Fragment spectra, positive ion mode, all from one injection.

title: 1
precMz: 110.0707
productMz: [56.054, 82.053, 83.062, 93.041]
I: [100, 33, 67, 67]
Composition C5H8N3+; not identified further. This scan alone may not settle the call. Some main peaks are unassigned, so the spectrum may be mixed. Elutes at 2.6 min.

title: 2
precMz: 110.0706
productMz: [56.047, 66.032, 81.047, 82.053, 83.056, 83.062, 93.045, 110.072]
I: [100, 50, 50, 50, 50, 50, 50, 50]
Composition C5H8N3+; not identified further. This scan alone may not settle the call. Some main peaks are unassigned, so the spectrum may be mixed. Elutes at 2.7 min.

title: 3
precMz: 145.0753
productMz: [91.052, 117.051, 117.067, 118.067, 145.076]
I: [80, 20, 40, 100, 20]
Best ion formula, uncertain: C9H9N2+. Some main peaks are unassigned, so the spectrum may be mixed. Elutes at 2.7 min.

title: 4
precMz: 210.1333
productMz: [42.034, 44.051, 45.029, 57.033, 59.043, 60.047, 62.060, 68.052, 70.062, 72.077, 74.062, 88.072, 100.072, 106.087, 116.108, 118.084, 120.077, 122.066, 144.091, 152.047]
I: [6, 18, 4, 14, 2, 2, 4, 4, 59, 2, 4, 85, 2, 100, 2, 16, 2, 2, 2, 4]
Best ion formula, uncertain: C8H20NO5+. This scan alone may not settle the call. Elutes at 2.6 min.

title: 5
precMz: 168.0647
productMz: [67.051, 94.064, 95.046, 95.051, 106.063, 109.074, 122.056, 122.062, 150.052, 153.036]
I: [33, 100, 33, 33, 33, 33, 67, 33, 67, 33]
Composition C8H10NO3+; not identified further. This scan alone may not settle the call. Elutes at 2.7 min.

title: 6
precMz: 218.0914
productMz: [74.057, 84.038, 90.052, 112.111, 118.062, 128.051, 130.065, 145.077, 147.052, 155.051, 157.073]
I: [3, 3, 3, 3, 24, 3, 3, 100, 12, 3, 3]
Best ion formula, uncertain: C11H12N3O2+. This spectrum alone may not be enough to confirm it. Confidence 0.74. Elutes at 2.6 min.
Peak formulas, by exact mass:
  m/z 145.077 C9H9N2+

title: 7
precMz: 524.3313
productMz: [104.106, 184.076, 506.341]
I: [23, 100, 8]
C25H51NO8P+; most likely C25H50NO8P as [M+H]+. No structure assigned. Likely class: Glycerophospholipids. This scan alone may not settle the call. Confidence 0.77. Elutes at 2.7 min.
Peak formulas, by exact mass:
  m/z 184.076 C12H10NO+
  m/z 104.106 C5H14NO+

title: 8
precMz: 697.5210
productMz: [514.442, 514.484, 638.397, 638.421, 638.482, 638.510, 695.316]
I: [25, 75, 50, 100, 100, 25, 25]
Best ion formula, uncertain: C37H75N2NaO6P+. This scan alone may not settle the call. Elutes at 2.7 min.

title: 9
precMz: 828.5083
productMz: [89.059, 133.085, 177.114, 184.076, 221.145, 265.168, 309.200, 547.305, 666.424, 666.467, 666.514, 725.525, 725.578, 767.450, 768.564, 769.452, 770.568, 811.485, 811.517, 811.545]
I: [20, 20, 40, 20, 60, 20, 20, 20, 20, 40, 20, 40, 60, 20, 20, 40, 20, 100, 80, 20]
Losses from the precursor: NH3 to 811.485. By mass alone: 89.059 C4H9O2+. Often a marker: 89.059 (polyethylene glycol unit); isomers are possible. No confident formula. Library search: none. Elutes at 2.6 min.

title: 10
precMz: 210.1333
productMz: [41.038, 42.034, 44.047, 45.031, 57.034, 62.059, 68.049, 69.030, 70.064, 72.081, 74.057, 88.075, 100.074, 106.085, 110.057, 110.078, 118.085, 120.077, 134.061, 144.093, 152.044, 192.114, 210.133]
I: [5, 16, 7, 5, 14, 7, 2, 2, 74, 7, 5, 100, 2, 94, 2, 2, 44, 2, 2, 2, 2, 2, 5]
Likely bis-tris, OCCN(CCO)C(CO)(CO)CO (C8H19NO5, [M+H]+). Likely class: Organonitrogen compounds. Confidence 0.75. Elutes at 2.7 min.
Possible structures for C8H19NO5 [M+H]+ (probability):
  bis-tris, OCCN(CCO)C(CO)(CO)CO 0.75
  none of these 0.25
Peak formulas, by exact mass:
  m/z 210.133 precursor
  m/z 118.085 C5H12NO2+
  m/z 106.085 C4H12NO2+ (*N(CCO)CCO)
  m/z 88.075 C4H10NO+
  m/z 72.081 C4H10N+
  m/z 70.064 C4H8N+
  m/z 62.059 C2H8NO+
  m/z 57.034 C3H5O+
  m/z 42.034 C2H4N+
  m/z 41.038 C3H5+

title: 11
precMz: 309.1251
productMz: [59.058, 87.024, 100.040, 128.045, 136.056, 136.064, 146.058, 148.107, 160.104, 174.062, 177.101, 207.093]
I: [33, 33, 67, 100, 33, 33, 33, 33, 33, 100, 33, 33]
Composition C15H21N2O3S+; not identified further. This scan alone may not settle the call. Some main peaks are unassigned, so the spectrum may be mixed. Elutes at 2.6 min.

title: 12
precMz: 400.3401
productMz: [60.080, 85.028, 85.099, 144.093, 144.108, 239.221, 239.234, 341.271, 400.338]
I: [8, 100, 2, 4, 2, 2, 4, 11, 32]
Composition C23H46NO4+; not identified further. This scan alone may not settle the call. Confidence 0.98. Elutes at 2.7 min.
Peak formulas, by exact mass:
  m/z 400.338 precursor
  m/z 85.028 C4H5O2+
  m/z 60.080 C3H10N+

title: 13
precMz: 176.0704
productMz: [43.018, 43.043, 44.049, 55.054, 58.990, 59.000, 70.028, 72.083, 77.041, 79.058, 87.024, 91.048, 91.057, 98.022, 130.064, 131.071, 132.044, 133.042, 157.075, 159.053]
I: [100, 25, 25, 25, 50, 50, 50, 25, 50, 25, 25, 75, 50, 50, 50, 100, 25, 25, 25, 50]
Best ion formula, uncertain: C10H10NO2+. Some main peaks are unassigned, so the spectrum may be mixed. Elutes at 2.6 min.

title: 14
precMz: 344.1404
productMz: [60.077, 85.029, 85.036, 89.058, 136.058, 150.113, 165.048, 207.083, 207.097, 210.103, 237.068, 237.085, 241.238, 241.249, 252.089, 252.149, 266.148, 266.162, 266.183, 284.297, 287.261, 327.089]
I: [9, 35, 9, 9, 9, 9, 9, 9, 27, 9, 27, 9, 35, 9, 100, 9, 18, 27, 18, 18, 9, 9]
By mass alone: 150.113 C6H16NO3+, 85.029 C4H5O2+. No confident formula. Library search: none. Elutes at 2.6 min.

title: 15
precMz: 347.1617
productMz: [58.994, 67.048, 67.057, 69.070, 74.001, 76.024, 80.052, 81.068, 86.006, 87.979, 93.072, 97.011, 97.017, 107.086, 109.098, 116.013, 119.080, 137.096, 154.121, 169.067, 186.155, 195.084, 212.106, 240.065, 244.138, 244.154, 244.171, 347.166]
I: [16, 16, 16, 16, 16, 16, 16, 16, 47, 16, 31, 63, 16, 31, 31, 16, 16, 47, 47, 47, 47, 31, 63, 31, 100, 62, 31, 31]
By mass alone: 119.080 C4H11N2O2+, 107.086 C8H11+, 69.070 C5H9+. No confident formula. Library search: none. Elutes at 2.6 min.

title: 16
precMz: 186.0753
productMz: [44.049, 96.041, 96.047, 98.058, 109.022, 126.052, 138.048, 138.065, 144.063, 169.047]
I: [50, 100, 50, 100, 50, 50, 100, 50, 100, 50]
Best ion formula, uncertain: C8H12NO4+. Some main peaks are unassigned, so the spectrum may be mixed. Elutes at 2.7 min.

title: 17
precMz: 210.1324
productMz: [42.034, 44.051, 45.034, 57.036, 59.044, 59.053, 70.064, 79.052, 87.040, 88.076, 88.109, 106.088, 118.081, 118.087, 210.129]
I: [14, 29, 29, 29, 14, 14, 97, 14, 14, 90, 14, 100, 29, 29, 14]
Best ion formula, uncertain: C8H20NO5+. Likely class: Organonitrogen compounds. This scan alone may not settle the call. Confidence 0.90. Elutes at 2.6 min.
Peak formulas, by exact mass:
  m/z 118.087 C5H12NO2+
  m/z 88.076 C4H10NO+
  m/z 70.064 C4H8N+
  m/z 45.034 C2H5O+
  m/z 42.034 C2H4N+

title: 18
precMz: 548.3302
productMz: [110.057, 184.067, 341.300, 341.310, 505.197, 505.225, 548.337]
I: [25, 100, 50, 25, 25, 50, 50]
Best ion formula, uncertain: C27H51NO8P+. This scan alone may not settle the call. Elutes at 2.6 min.

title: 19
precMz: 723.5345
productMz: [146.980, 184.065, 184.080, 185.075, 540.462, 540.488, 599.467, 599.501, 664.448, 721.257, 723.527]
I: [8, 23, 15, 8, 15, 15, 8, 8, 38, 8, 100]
A weak lead: PS O-32:0, C38H76NO9P, [M+H]+. What was isolated is the M+1 isotope of that ion. Confidence 0.70. Elutes at 2.7 min.

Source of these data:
Sample origin: Homo sapiens
Acquired on: ABI Sciex 6600 TripleTOF
Material: Cultured cells
Strain: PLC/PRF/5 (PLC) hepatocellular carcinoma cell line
Genotype: wild type
Sample metadata: chromatography: HILIC; ACQUITY UPLC BEH Amide (100 x 2.1mm,1.7um)
Project: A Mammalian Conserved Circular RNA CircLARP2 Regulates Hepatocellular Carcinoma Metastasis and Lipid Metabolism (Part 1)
